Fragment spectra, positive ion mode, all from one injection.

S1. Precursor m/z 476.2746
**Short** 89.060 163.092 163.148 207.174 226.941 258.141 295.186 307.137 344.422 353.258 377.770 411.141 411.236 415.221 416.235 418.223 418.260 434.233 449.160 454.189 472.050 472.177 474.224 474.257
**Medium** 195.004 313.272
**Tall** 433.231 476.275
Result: Tentatively the lipid LPE 16:0 (C21H44NO7P, [M+Na]+). Estimated probability 0.52. Observed at 353 s.
Assigned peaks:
  m/z 89.060 C4H9O2+
  m/z 207.174 C14H23O+
  m/z 295.186 C15H28NaO4+
  m/z 313.272 C19H37O3+
  m/z 415.221 C19H37NaO6P+ (loss of C2H7NO)
  m/z 433.231 C19H39NaO7P+ (loss of C2H5N)
  m/z 476.275 C21H44NNaO7P+ (precursor)

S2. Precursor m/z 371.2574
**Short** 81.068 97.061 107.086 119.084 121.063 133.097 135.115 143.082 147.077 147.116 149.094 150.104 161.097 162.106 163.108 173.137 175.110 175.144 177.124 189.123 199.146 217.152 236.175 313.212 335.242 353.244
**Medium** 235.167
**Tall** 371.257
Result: [M+H]+ of C24H34O3, probably 3-oxochola-4,6-dien-24-oate, CC(CCC(=O)O)C1CCC2C3C=CC4=CC(=O)CCC4(C)C3CCC12C. Estimated probability 0.80. Observed at 354 s.
Chance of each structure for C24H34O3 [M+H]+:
  3-oxochola-4,6-dien-24-oate, CC(CCC(=O)O)C1CCC2C3C=CC4=CC(=O)CCC4(C)C3CCC12C, p=0.80
  C=CCC1CC2=CC(=O)CCC2(C)C2CCC3(C)C(CC(=O)O)CCC3C12, p=0.03
  something else, p=0.17
Assigned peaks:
  m/z 81.068 C6H9+
  m/z 107.086 C8H11+
  m/z 119.084 C9H11+
  m/z 121.063 C8H9O+
  m/z 135.115 C10H15+
  m/z 147.116 C11H15+
  m/z 149.094 C10H13O+
  m/z 175.110 C12H15O+
  m/z 199.146 C15H19+
  m/z 235.167 C15H23O2+
  m/z 313.212 C21H29O2+ (loss of C3H6O)
  m/z 353.244 C24H33O2+ (loss of H2O)
  m/z 371.257 C24H35O3+ (precursor)

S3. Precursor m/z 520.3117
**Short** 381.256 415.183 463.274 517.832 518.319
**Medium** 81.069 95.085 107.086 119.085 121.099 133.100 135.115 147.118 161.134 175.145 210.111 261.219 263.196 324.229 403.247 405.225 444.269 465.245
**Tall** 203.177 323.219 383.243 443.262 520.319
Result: Best ion formula, uncertain: C25H46NO10+. This scan alone may not settle the call. Estimated probability 0.81. Observed at 355 s.
Assigned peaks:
  m/z 81.069 C6H9+
  m/z 95.085 C7H11+
  m/z 107.086 C8H11+
  m/z 119.085 C9H11+
  m/z 133.100 C10H13+
  m/z 135.115 C10H15+
  m/z 203.177 C15H23+
  m/z 210.111 C11H16NO3+
  m/z 261.219 C18H29O+
  m/z 323.219 C19H31O4+
  m/z 324.229 C22H30NO+
  m/z 403.247 C24H35O5+
  m/z 405.225 C23H33O6+
  m/z 443.262 C23H39O8+ (loss of C2H7NO2)

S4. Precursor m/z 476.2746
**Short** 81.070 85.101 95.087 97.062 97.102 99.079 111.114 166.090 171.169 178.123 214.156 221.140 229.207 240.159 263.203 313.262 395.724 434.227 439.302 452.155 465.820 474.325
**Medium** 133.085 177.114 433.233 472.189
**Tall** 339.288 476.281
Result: Fragments with one fitting formula: 111.114 C8H15+, 97.102 C7H13+, 85.101 C6H13+. Formula candidates: C23H43NO7P+ (71% of fragment height). Observed at 355 s.

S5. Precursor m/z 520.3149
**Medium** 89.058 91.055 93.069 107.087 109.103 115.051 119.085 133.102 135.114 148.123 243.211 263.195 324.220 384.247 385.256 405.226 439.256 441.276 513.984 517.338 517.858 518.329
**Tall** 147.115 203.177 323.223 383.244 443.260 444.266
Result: Fragments with one fitting formula: 119.085 C9H11+, 89.058 C4H9O2+. Observed at 356 s.

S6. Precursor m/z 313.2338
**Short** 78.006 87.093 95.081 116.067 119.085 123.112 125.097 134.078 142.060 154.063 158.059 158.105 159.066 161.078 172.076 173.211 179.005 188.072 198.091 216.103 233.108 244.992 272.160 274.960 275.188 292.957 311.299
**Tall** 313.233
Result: Best ion formula, uncertain: C18H33O4+. This ion alone may not settle the call. Observed at 356 s.

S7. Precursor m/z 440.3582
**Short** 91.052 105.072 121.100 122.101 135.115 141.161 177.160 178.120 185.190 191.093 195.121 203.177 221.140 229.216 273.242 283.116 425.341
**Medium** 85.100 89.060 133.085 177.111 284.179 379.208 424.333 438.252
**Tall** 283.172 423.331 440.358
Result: Tentatively CCCCCCCCCCOCCOCCOCCOCCOCCOCCO or a related isomer (C22H46O7, [M+NH4]+). Estimated probability 0.62. Observed at 358 s.
Chance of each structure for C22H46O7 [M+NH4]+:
  CCCCCCCCCCOCCOCCOCCOCCOCCOCCO, p=0.62
  CC(C)CCCCCCCOCCOCCOCCOCCOCCOCCO, p=0.05
  CCCCCC(CCC)COCCOCCOCCOCCOCCOCCO, p=0.03
  something else, p=0.30
Assigned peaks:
  m/z 85.100 C6H13+
  m/z 89.060 C4H9O2+
  m/z 133.085 C6H13O3+
  m/z 177.111 C8H17O4+
  m/z 203.177 C15H23+
  m/z 229.216 C14H29O2+
  m/z 283.172 C12H27O7+
  m/z 423.331 C22H47O7+ (loss of NH3)
  m/z 440.358 C22H50NO7+ (precursor)

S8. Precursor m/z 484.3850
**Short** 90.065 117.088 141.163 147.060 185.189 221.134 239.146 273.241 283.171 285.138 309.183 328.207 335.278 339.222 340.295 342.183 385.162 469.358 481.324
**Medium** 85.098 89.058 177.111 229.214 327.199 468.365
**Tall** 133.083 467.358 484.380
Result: Tentatively CCCCCCCCCCOCCOCCOCCOCCOCCOCCOCCO or a related isomer (C24H50O8, [M+NH4]+). Class: Organooxygen compounds. Estimated probability 0.57. Observed at 358 s.
Chance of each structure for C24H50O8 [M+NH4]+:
  CCCCCCCCCCOCCOCCOCCOCCOCCOCCOCCO, p=0.57
  CC(C)CCCCCCCOCCOCCOCCOCCOCCOCCOCCO, p=0.06
  something else, p=0.37
Assigned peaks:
  m/z 89.058 C4H9O2+
  m/z 141.163 C10H21+
  m/z 177.111 C8H17O4+
  m/z 185.189 C12H25O+
  m/z 229.214 C14H29O2+
  m/z 239.146 C10H23O6+
  m/z 327.199 C14H31O8+
  m/z 467.358 C24H51O8+ (loss of NH3)
  m/z 484.380 C24H54NO8+ (precursor)

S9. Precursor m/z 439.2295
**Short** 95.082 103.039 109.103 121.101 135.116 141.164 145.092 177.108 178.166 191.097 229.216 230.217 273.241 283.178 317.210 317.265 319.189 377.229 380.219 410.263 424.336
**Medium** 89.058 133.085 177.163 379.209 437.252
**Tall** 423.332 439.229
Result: C21H36NaO8+; most likely C21H36O8 as [M+Na]+. No structure assigned. Estimated probability 0.80. Observed at 359 s.
Assigned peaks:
  m/z 89.058 C4H9O2+
  m/z 103.039 C4H7O3+
  m/z 121.101 C9H13+
  m/z 133.085 C6H13O3+
  m/z 135.116 C10H15+
  m/z 141.164 C10H21+
  m/z 177.163 C13H21+
  m/z 229.216 C14H29O2+
  m/z 273.241 C16H33O3+
  m/z 317.210 C20H29O3+
  m/z 319.189 C19H27O4+
  m/z 377.229 C20H34NaO5+ (loss of CH2O3)
  m/z 439.229 C21H36NaO8+ (precursor)

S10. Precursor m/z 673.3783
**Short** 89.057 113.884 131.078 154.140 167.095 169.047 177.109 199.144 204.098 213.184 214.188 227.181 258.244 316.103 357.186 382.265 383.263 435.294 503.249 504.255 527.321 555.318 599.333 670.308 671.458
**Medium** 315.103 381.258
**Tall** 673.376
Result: Best ion formula, uncertain: C32H58NaO13+. This scan alone may not settle the call. Estimated probability 0.83. Observed at 360 s.
Chance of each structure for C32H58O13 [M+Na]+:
  Rha-Rha-C10-C10, CCCCCCCC(CC(=O)O)OC(=O)CC(CCCCCCC)OC1OC(C)C(O)C(O)C1OC1OC(C)C(O)C(O)C1O, p=0.27
  CCCCCCCC(CC(=O)O)OC(=O)CC(CCCCCCC)OC1OC(C)C(O)C(OC2OC(C)C(O)C(O)C2O)C1O, p=0.07
  CCCCCC(C)C(CC(=O)O)OC(=O)CC(OC1OC(C)C(O)C(O)C1OC1OC(C)C(O)C(O)C1O)C(C)CCCCC, p=0.06
  something else, p=0.60
Assigned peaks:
  m/z 169.047 C6H10NaO4+
  m/z 213.184 C13H25O2+
  m/z 435.294 C22H43O8+
  m/z 503.249 C24H39O11+
  m/z 527.321 C28H47O9+
  m/z 673.376 C32H58NaO13+ (precursor)

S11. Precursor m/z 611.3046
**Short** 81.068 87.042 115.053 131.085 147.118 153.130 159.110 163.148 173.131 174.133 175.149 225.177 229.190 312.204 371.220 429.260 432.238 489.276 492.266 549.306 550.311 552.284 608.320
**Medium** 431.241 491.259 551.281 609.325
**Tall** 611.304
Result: Best ion formula, uncertain: C29H48NaO12+. This scan alone may not settle the call. Estimated probability 0.81. Observed at 360 s.
Assigned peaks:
  m/z 87.042 C4H7O2+
  m/z 115.053 C9H7+
  m/z 131.085 C10H11+
  m/z 163.148 C12H19+
  m/z 173.131 C13H17+
  m/z 431.241 C23H36NaO6+
  m/z 489.276 C26H42NaO7+
  m/z 611.304 C29H48NaO12+ (precursor)

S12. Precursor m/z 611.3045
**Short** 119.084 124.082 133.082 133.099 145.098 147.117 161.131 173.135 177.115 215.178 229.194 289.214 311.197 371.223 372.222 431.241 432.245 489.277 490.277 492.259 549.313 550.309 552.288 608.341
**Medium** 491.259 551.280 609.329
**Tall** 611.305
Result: Best ion formula, uncertain: C29H48NaO12+. This scan alone may not settle the call. Estimated probability 0.79. Observed at 362 s.
Assigned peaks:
  m/z 119.084 C9H11+
  m/z 133.099 C10H13+
  m/z 147.117 C11H15+
  m/z 161.131 C12H17+
  m/z 215.178 C16H23+
  m/z 229.194 C17H25+
  m/z 371.223 C16H35O9+
  m/z 611.305 C29H48NaO12+ (precursor)

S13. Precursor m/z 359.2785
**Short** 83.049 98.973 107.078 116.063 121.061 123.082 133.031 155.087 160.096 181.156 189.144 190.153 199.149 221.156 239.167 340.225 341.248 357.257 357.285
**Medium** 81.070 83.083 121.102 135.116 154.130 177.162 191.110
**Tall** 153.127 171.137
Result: C20H39O5+; most likely C20H38O5 as [M+H]+. No structure assigned. Estimated probability 0.82. Observed at 362 s.
Chance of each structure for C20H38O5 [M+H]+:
  3-(10-hydroxydecanoyloxy)decanoic acid, CCCCCCCC(CC(=O)O)OC(=O)CCCCCCCCCO, p=0.38
  something else, p=0.62
Assigned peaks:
  m/z 81.070 C6H9+
  m/z 83.049 C5H7O+
  m/z 135.116 C10H15+
  m/z 153.127 C10H17O+
  m/z 171.137 C10H19O2+
  m/z 177.162 C13H21+
  m/z 181.156 C12H21O+

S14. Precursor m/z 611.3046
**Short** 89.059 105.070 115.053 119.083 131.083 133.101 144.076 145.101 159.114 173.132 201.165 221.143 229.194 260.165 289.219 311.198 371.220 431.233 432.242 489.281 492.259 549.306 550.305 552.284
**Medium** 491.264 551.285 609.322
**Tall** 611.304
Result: Best ion formula, uncertain: C29H48NaO12+. This scan alone may not settle the call. Estimated probability 0.79. Observed at 363 s.
Assigned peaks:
  m/z 89.059 C4H9O2+
  m/z 105.070 C8H9+
  m/z 115.053 C9H7+
  m/z 133.101 C10H13+
  m/z 145.101 C11H13+
  m/z 173.132 C13H17+
  m/z 229.194 C17H25+
  m/z 491.264 C27H39O8+
  m/z 551.285 C29H43O10+ (loss of H5NaO2)
  m/z 611.304 C29H48NaO12+ (precursor)

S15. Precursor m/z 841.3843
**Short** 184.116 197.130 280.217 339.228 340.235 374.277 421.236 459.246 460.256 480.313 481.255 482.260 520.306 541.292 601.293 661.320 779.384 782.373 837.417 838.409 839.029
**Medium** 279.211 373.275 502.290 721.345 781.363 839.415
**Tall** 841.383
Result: Best ion formula, uncertain: C41H54N8NaO10+. This scan alone may not settle the call. Estimated probability 0.71. Observed at 364 s.
Assigned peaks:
  m/z 779.384 C40H52N8NaO7+ (loss of CH2O3)
  m/z 841.383 C41H54N8NaO10+ (precursor)

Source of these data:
Species: Homo sapiens
MS platform: maXis
Study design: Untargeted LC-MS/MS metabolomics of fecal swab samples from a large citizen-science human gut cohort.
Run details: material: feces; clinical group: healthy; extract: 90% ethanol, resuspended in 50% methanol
Title: AmericanGut3K dataset
